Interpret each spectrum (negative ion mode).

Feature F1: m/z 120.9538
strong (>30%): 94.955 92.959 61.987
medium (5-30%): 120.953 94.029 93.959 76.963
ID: Likely inorganic or metal-containing ion. Estimated probability 0.80. Eluted at 320 s. Energy setting: 40.

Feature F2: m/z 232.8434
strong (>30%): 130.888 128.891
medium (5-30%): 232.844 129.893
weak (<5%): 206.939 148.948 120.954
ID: Likely inorganic or metal-containing ion. Estimated probability 0.80. Eluted at 318 s. Energy setting: 40.

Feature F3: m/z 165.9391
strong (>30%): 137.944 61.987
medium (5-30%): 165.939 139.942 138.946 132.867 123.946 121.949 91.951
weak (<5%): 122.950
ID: Likely inorganic or metal-containing ion. Estimated probability 0.80. Eluted at 319 s. Energy setting: 40.

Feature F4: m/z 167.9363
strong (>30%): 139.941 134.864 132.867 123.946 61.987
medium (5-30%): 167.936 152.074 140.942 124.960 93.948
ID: Likely inorganic or metal-containing ion. Estimated probability 0.80. Eluted at 318 s. Energy setting: 40.

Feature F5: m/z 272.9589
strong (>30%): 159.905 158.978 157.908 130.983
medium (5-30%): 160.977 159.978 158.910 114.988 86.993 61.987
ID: Likely inorganic or metal-containing ion. Estimated probability 0.80. Eluted at 320 s. Energy setting: 40.

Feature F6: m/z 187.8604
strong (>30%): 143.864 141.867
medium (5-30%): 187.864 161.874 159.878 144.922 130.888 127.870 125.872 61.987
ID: Likely inorganic or metal-containing ion. Estimated probability 0.80. Eluted at 319 s. Energy setting: 40.

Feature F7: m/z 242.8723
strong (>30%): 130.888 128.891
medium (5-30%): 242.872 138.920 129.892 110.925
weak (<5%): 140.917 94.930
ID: Likely inorganic or metal-containing ion. Estimated probability 0.80. Eluted at 319 s. Energy setting: 40.

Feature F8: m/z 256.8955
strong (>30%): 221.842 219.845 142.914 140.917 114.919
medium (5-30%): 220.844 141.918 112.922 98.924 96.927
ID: Likely inorganic or metal-containing ion. Estimated probability 0.80. Eluted at 319 s. Energy setting: 40.

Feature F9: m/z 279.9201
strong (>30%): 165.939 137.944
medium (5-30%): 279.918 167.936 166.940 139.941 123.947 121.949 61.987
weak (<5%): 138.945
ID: Likely inorganic or metal-containing ion. Estimated probability 0.80. Eluted at 319 s. Energy setting: 40.

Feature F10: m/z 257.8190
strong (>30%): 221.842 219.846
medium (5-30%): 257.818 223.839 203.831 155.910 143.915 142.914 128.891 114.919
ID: Likely inorganic or metal-containing ion. Estimated probability 0.80. Eluted at 320 s. Energy setting: 40.

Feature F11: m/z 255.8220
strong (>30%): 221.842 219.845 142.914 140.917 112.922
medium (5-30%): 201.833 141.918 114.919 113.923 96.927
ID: Likely inorganic or metal-containing ion. Estimated probability 0.80. Eluted at 320 s. Energy setting: 40.

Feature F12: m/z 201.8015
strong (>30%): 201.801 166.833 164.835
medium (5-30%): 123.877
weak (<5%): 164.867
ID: Likely inorganic or metal-containing ion. Estimated probability 0.80. Eluted at 320 s. Energy setting: 40.

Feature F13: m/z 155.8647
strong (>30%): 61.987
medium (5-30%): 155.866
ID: Likely inorganic or metal-containing ion. Estimated probability 0.80. The spectrum may be mixed. Eluted at 320 s. Energy setting: 40.

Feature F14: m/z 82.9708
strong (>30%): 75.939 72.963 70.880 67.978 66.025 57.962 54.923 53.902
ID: Likely inorganic or metal-containing ion. Estimated probability 0.65. Eluted at 318 s. Energy setting: 40.

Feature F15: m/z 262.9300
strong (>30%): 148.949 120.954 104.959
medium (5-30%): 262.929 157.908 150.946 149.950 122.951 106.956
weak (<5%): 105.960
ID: Likely inorganic or metal-containing ion. Estimated probability 0.80. Eluted at 319 s. Energy setting: 40.

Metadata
Sample origin: Homo sapiens
Mass spectrometer: Thermo Orbitrap Exploris 120
Material: whole blood
Method: negative ion mode, C18
Sample: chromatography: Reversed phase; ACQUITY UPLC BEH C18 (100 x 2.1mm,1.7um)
Data set: Metabolomics characterization of blood samples from patients with maple syrup urine disease (MSUD) in comparison to healthy controls
